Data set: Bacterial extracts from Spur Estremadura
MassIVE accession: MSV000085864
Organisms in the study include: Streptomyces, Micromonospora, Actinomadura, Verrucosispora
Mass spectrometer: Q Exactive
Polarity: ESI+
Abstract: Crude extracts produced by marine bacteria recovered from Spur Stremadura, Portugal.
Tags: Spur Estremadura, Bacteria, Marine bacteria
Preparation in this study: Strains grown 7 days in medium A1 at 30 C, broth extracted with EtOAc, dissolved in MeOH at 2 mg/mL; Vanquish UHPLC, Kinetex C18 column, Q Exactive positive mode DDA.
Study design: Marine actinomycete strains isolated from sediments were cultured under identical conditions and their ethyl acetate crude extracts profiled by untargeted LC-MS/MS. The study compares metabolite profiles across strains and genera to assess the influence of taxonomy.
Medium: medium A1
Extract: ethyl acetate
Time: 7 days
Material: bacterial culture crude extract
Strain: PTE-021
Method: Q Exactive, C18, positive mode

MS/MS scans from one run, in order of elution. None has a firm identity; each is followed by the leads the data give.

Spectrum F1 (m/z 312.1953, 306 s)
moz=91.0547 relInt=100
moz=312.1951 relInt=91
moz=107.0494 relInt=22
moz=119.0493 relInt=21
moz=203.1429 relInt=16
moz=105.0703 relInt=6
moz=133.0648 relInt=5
Best ion formula, uncertain: C20H26NO2+.
Peak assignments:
312.1951 = precursor
203.1429 = C14H19O+
133.0648 = C9H9O+
119.0493 = C8H7O+
107.0494 = C7H7O+
105.0703 = C8H9+
91.0547 = C7H7+

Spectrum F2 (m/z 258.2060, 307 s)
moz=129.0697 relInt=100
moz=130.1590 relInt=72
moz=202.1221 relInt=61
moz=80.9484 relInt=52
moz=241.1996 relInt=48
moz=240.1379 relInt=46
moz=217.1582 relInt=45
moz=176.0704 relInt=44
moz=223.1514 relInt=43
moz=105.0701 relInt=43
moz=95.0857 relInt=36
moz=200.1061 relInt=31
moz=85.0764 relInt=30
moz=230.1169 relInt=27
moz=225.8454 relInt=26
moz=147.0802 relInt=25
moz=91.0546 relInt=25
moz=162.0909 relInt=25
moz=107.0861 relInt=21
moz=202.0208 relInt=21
Best ion formula, uncertain: C14H28NO3+.

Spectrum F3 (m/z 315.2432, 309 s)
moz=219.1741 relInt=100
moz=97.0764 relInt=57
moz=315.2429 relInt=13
Best ion formula, uncertain: C20H31N2O+.
Peak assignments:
315.2429 = precursor
219.1741 = C15H23O+ (C5H8N2 lost)
97.0764 = C5H9N2+

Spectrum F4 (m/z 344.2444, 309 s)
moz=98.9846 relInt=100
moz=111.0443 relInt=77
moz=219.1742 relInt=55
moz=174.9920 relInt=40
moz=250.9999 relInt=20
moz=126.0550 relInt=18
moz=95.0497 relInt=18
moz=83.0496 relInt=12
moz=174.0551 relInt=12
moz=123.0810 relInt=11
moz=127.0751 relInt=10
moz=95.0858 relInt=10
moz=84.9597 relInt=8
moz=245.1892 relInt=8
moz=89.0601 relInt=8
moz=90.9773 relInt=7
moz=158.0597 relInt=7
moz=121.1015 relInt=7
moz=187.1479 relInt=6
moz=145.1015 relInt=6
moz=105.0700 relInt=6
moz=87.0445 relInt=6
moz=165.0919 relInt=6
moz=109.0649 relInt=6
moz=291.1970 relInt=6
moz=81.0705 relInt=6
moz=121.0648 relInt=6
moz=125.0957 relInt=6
Best ion formula, uncertain: C18H34NO5+. A better scan would help confirm this.
Peak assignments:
245.1892 = C17H25O+ (CH9NO4 lost)
219.1742 = C15H23O+
187.1479 = C14H19+
165.0919 = C10H13O2+
158.0597 = C10H8NO+
145.1015 = C11H13+
127.0751 = C7H11O2+
125.0957 = C8H13O+
123.0810 = C8H11O+
121.1015 = C9H13+
121.0648 = C8H9O+
111.0443 = C6H7O2+
109.0649 = C7H9O+
105.0700 = C8H9+
95.0858 = C7H11+
95.0497 = C6H7O+
87.0445 = C4H7O2+
83.0496 = C5H7O+
81.0705 = C6H9+

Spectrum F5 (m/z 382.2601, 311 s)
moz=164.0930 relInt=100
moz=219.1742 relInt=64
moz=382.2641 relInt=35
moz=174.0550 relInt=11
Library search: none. Formula candidates: C22H32N5O+ (score 0.43, explains 68%). Small ions: 164.0930 C7H10N5+.

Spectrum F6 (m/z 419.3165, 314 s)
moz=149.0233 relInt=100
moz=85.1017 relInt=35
Likely Diisononyl phthalate, CC(C)CCCCCCOC(=O)c1ccccc1C(=O)OCCCCCCC(C)C or a close isomer (C26H42O4, [M+H]+). Likely class: Benzene and substituted derivatives.
Peak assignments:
149.0233 = C8H5O3+
85.1017 = C6H13+
Structure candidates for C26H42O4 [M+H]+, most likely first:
Diisononyl phthalate, CC(C)CCCCCCOC(=O)c1ccccc1C(=O)OCCCCCCC(C)C (0.31)
Bis(3,5,5-trimethylhexyl) phthalate, CC(CCOC(=O)c1ccccc1C(=O)OCCC(C)CC(C)(C)C)CC(C)(C)C (0.04)
something else (0.65)

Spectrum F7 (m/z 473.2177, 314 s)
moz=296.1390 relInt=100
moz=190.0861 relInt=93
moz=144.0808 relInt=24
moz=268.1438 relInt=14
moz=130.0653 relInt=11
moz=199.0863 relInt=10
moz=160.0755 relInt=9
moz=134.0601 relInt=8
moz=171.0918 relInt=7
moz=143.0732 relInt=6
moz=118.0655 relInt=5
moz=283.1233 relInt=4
C27H29N4O4+; most likely C27H28N4O4 as [M+H]+. No structure assigned.
Peak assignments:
296.1390 = C17H18N3O2+
283.1233 = C20H15N2+
268.1438 = C16H18N3O+
199.0863 = C12H11N2O+
190.0861 = C11H12NO2+
171.0918 = C11H11N2+
160.0755 = C10H10NO+
144.0808 = C10H10N+
134.0601 = C8H8NO+
130.0653 = C9H8N+
118.0655 = C8H8N+

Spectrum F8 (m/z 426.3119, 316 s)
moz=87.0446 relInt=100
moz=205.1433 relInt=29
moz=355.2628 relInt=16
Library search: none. Formula candidates: C26H40N3O2+ (score 0.31, explains 67%). Small ions: 87.0446 C4H7O2+.

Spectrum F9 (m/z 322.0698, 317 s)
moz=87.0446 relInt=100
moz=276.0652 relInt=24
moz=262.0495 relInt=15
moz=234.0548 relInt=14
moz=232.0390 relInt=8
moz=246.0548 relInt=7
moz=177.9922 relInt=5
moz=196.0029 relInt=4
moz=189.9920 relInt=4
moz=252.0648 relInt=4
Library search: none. Formula candidates: C10H16N3O7S+ (score 0.68, explains 100%); C18H12NO5+ (score 0.22, explains 86%). If right, neutral C10H15N3O7S, [M+H]+. Under C10H16N3O7S+: peaks explained: 276.0652 C9H14N3O5S+, 262.0495 C8H12N3O5S+, 252.0648 C7H14N3O5S+, 246.0548 C8H12N3O4S+, 234.0548 C7H12N3O4S+, 232.0390 C7H10N3O4S+, 196.0029 C3H6N3O5S+, 189.9920 C4H4N3O4S+, 177.9922 C3H4N3O4S+, 87.0446 C4H7O2+. Losses from the precursor: CH2O2 to 276.0652, C2H4O2 to 262.0495.

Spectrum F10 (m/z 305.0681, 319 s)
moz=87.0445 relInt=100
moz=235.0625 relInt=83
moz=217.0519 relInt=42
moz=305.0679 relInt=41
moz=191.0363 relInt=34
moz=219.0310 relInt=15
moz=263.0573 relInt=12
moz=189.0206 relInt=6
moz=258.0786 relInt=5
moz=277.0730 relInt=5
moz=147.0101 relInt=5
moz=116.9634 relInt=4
Probably not a sample metabolite as such: iron adduct ion, FeC11H21O6+.

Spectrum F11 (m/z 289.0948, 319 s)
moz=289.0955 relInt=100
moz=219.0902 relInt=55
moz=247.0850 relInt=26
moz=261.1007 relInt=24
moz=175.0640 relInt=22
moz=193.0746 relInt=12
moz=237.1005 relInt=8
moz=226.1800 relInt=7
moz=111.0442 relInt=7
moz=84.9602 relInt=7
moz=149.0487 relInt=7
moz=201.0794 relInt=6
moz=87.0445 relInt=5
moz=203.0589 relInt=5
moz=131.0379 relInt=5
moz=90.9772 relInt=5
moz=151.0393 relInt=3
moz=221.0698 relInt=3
Probably not a sample metabolite as such: calcium adduct ion, CaC11H21O6+.

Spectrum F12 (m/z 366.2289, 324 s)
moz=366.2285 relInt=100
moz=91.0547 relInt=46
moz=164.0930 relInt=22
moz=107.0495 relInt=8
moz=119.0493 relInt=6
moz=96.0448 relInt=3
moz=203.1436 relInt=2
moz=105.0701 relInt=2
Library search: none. Formula candidates: C21H28N5O+ (score 0.52, explains 76%). If right, neutral C21H27N5O, [M+H]+. Under C21H28N5O+: peaks explained: 203.1436 C14H19O+, 164.0930 C7H10N5+, 119.0493 C8H7O+, 107.0495 C7H7O+, 105.0701 C8H9+, 96.0448 C5H6NO+, 91.0547 C7H7+.

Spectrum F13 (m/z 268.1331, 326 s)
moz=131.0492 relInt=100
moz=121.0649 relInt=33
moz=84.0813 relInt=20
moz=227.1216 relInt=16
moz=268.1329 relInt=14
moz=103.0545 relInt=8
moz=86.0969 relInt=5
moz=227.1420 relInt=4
Likely N-trans-cinnamoyltyramine, O=C(C=Cc1ccccc1)NCCc1ccc(O)cc1 (C17H17NO2, [M+H]+). Likely class: Cinnamic acids and derivatives.
Peak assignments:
268.1329 = precursor
131.0492 = C9H7O+
121.0649 = C8H9O+
103.0545 = C8H7+
86.0969 = C5H12N+
84.0813 = C5H10N+
Structure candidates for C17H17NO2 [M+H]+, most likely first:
N-trans-cinnamoyltyramine, O=C(C=Cc1ccccc1)NCCc1ccc(O)cc1 (0.70)
something else (0.30)

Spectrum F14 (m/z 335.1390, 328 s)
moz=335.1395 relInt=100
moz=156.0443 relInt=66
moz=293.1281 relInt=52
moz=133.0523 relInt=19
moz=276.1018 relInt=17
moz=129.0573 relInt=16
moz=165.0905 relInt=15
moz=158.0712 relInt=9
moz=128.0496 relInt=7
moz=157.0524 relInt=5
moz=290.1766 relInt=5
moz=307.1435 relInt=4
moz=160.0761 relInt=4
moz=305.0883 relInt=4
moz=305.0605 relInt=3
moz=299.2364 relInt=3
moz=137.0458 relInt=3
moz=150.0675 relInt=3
Best ion formula, uncertain: C20H19N2O3+.
Peak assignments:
335.1395 = precursor
307.1435 = C19H19N2O2+ (CO lost)
293.1281 = C18H17N2O2+ (C2H2O lost)
276.1018 = C18H14NO2+ (C2H5NO lost)
165.0905 = C10H13O2+
160.0761 = C10H10NO+
156.0443 = C10H6NO+
133.0523 = C8H7NO+•
129.0573 = C9H7N+•
128.0496 = C9H6N+

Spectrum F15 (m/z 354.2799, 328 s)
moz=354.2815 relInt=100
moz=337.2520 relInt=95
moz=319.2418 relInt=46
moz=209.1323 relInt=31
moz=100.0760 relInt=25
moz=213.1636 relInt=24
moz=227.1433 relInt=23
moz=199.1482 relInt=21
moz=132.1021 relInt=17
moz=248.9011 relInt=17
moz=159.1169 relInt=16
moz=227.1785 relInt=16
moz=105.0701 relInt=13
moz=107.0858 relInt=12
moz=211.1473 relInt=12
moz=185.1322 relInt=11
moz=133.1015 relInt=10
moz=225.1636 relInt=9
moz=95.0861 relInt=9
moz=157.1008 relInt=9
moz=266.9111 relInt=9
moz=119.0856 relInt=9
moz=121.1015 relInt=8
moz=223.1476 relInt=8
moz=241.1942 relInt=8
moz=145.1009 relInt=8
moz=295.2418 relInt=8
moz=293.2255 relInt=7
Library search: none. Formula candidates: C24H36NO+ (score 0.84, explains 87%). If right, neutral C24H35NO, [M+H]+. Under C24H36NO+: fragments: 337.2520 C24H33O+, 319.2418 C24H31+, 295.2418 C22H31+, 293.2255 C22H29+, 241.1942 C18H25+, 227.1785 C17H23+, 227.1433 C16H19O+, 225.1636 C17H21+, 223.1476 C17H19+, 213.1636 C16H21+, 211.1473 C16H19+, 209.1323 C16H17+, 199.1482 C15H19+, 185.1322 C14H17+, 159.1169 C12H15+, 157.1008 C12H13+, 145.1009 C11H13+, 133.1015 C10H13+, 121.1015 C9H13+, 119.0856 C9H11+, 107.0858 C8H11+, 105.0701 C8H9+, 100.0760 C5H10NO+, 95.0861 C7H11+.

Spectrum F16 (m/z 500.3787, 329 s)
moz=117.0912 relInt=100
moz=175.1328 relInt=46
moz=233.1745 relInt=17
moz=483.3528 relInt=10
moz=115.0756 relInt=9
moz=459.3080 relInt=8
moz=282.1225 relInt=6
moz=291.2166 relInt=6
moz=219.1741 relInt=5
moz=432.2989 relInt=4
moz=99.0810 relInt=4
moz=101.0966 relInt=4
Likely PPG (8), CC(O)COC(C)COC(C)COC(C)COC(C)COC(C)COC(C)COC(C)CO (C24H50O9, [M+NH4]+).
Peak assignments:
483.3528 = C24H51O9+ (NH3 lost)
233.1745 = C12H25O4+
219.1741 = C15H23O+
175.1328 = C9H19O3+
117.0912 = C6H13O2+
115.0756 = C6H11O2+
101.0966 = C6H13O+
99.0810 = C6H11O+
Structure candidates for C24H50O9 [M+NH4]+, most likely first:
PPG (8), CC(O)COC(C)COC(C)COC(C)COC(C)COC(C)COC(C)COC(C)CO (0.76)
OCCCOCCCOCCCOCCCOCCCOCCCOCCCOCCCO (0.05)
CC(O)COC(C)COC(C)COC(C)COCC(C)OCC(C)OCC(C)OCC(C)O (0.04)
something else (0.15)

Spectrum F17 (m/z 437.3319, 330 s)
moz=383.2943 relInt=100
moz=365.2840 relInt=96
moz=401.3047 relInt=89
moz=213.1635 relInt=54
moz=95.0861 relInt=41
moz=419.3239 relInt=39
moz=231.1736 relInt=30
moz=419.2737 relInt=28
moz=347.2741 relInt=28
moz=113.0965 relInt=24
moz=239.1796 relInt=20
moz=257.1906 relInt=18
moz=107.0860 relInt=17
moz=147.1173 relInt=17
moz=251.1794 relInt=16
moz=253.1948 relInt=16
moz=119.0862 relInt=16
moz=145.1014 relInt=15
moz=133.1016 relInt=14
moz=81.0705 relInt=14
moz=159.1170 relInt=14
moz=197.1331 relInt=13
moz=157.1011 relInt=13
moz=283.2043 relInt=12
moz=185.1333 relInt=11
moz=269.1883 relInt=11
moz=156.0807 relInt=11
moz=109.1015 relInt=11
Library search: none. Formula: undetermined. Small ions: 159.1170 C12H15+, 157.1011 C12H13+, 156.0807 C11H10N+, 147.1173 C11H15+, 145.1014 C11H13+, 133.1016 C10H13+, 119.0862 C9H11+, 113.0965 C7H13O+, 109.1015 C8H13+, 107.0860 C8H11+, 95.0861 C7H11+, 81.0705 C6H9+.

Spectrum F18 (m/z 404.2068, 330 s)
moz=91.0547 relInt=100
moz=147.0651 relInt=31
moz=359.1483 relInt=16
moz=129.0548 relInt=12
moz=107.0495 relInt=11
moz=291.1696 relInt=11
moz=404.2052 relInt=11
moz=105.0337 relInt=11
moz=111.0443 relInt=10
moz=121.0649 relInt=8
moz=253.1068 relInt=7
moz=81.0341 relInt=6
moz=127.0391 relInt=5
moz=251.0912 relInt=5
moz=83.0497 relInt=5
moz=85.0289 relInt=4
Best ion formula, uncertain: C22H30NO6+.
Peak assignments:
404.2052 = precursor
359.1483 = C20H23O6+ (C2H7N lost)
253.1068 = C13H17O5+
251.0912 = C13H15O5+
147.0651 = C6H11O4+
129.0548 = C6H9O3+
127.0391 = C6H7O3+
121.0649 = C8H9O+
111.0443 = C6H7O2+
107.0495 = C7H7O+
105.0337 = C7H5O+
91.0547 = C7H7+
85.0289 = C4H5O2+
83.0497 = C5H7O+
81.0341 = C5H5O+

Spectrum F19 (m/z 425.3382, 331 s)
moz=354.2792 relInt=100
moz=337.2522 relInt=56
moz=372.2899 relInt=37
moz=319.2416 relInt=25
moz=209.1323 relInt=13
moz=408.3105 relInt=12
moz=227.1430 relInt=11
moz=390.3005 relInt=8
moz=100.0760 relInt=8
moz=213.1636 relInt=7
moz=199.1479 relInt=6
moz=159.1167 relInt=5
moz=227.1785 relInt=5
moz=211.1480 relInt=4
[M+NH4]+ of C24H41NO4; best candidate, uncertain: CC(CCC(N)=O)C1CCC2C3C(O)CC4CC(O)CCC4(C)C3CC(O)C12C.
Peak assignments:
408.3105 = C24H42NO4+ (NH3 lost)
390.3005 = C24H40NO3+ (H2O + NH3 lost)
372.2899 = C24H38NO2+ (2 H2O + NH3 lost)
354.2792 = C24H36NO+ (H9NO3 lost)
227.1785 = C17H23+
227.1430 = C16H19O+
213.1636 = C16H21+
211.1480 = C16H19+
209.1323 = C16H17+
199.1479 = C15H19+
159.1167 = C12H15+
100.0760 = C5H10NO+
Structure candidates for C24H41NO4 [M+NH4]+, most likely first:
CC(CCC(N)=O)C1CCC2C3C(O)CC4CC(O)CCC4(C)C3CC(O)C12C (0.57)
something else (0.43)
